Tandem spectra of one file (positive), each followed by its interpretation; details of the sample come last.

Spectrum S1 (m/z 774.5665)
86.0963 <4%> C5H12N+
184.0729 <55%> C5H15NO4P+
774.5646 <100%> C42H81NO9P+ precursor
Result: C42H81NO9P+; most likely C42H80NO9P as [M+H]+. No structure assigned. Likely class: Glycerophospholipids. Elutes at 322 s. CE 20.

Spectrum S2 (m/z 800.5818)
59.0617 <5%>
184.0728 <91%> C5H15NO4P+
341.3026 <4%>
421.7673 <5%>
537.0066 <4%>
800.5804 <100%> C44H83NO9P+ precursor
Result: Likely the lipid PC 36:3;O (C44H82NO9P, [M+H]+). Elutes at 324 s. CE 20.

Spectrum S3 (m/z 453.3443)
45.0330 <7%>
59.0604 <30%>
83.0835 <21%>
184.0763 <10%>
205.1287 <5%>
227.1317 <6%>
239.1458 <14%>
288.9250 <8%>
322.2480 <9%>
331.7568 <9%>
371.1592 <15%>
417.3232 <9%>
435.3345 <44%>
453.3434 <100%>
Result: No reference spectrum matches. No formula scored well. Fragments with one fitting formula: 59.0604 C2H7N2+, 45.0330 C2H5O+. Elutes at 327 s. CE 20.

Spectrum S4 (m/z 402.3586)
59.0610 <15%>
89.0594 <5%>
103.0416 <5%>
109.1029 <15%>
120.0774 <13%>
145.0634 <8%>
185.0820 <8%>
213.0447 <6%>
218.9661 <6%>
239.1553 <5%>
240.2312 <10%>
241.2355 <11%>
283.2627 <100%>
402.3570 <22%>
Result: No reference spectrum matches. Formula candidates: C23H48NO4+, score 0.58. If C23H48NO4+: peaks explained: 283.2627 C18H35O2+, 240.2312 C15H30NO+. Elutes at 328 s. CE 20.

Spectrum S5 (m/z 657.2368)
59.0598 <19%> C2H7N2+
144.0647 <8%> C6H10NO3+
167.0339 <5%> C8H7O4+
168.0656 <6%> C8H10NO3+
179.0331 <9%> C9H7O4+
186.0767 <18%> C8H12NO4+
197.0425 <6%>
204.0865 <41%> C8H14NO5+
256.0795 <6%>
274.0919 <100%> C11H16NO7+
275.0945 <7%>
292.1031 <33%> C11H18NO8+
366.1401 <5%> C14H24NO10+
657.2335 <7%> C25H41N2O18+ precursor
Result: Best ion formula, uncertain: C25H41N2O18+. Likely class: Organooxygen compounds. Elutes at 331 s. CE 20.

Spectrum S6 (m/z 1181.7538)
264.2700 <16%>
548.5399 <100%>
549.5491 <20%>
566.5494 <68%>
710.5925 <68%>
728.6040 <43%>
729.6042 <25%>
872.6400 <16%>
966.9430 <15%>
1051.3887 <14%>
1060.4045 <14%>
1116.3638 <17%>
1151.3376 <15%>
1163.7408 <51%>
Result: C59H109N2O21+; most likely C59H108N2O21 as [M+H]+. No structure assigned. Much of the strong signal is not assigned to this ion. Elutes at 333 s. CE 20.

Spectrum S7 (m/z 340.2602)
114.0926 <35%>
117.0522 <12%>
136.1043 <9%>
182.1537 <9%> C11H20NO+
209.1655 <41%> C12H21N2O+
210.1878 <6%>
213.1969 <26%> C12H25N2O+
222.1564 <5%>
226.1929 <5%>
227.1739 <15%>
322.2488 <100%> C18H32N3O2+
323.2517 <7%>
340.2589 <65%> C18H34N3O3+ precursor
Result: Best ion formula, uncertain: C18H34N3O3+. This spectrum alone may not be enough to confirm it. Elutes at 335 s. CE 20.
Structure candidates for C18H33N3O3 [M+H]+, most likely first: 0.43 O=C1CCCCCNC(=O)CCCCCNC(=O)CCCCCN1 | 0.57 other

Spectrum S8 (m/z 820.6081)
184.0725 <100%> C5H15NO4P+
684.6967 <6%>
786.5953 <5%>
802.5930 <13%> C44H85NO9P+
803.5936 <4%>
820.6028 <64%> C44H87NO10P+ precursor
Result: Likely the lipid PC 36:1;O2 (C44H86NO10P, [M+H]+). A better scan would help confirm this. Elutes at 339 s. CE 20.

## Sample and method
Source given for the study: Mesocricetus auratus
Acquired on: Agilent 6545 QTOF
Run details: chromatography: Reversed phase; Agilent InfinityLab Poroshell 120 EC-C18 (100 x 3mm,2.7um); material: Brain
Project: Advanced Lipidomics Using UHPLC-ESI-QTOF-MS/MS Reveals Novel Lipids in Hibernating Syrian Hamsters
